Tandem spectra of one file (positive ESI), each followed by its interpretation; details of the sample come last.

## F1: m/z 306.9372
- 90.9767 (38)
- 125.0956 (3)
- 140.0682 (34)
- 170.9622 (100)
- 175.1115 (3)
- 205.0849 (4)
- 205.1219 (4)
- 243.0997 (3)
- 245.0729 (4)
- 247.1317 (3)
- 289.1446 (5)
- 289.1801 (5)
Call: Reads as inorganic or metal-containing ion. Confidence 0.80. Retention time: 37 s.

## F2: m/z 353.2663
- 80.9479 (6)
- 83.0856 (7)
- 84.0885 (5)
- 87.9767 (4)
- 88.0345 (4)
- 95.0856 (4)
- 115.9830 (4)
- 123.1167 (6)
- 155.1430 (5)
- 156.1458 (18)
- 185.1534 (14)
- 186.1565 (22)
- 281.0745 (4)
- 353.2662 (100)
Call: Ion formula probably C19H38NaO4+. This ion alone may not settle the call. Retention time: 642 s.

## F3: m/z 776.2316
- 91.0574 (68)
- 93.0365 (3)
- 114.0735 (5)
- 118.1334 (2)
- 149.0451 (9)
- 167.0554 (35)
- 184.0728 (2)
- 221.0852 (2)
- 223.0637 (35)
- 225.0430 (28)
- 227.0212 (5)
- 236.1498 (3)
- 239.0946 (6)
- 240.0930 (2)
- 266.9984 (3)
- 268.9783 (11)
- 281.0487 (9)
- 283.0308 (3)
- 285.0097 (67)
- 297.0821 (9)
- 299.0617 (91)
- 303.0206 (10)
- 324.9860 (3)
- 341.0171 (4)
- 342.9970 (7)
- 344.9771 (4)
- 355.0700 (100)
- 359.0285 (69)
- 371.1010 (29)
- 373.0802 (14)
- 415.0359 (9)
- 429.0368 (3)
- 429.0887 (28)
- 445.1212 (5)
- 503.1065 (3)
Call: Reads as siloxane background ion. Confidence 0.95. Retention time: 660 s.

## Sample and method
Acquired on: Q Exactive
This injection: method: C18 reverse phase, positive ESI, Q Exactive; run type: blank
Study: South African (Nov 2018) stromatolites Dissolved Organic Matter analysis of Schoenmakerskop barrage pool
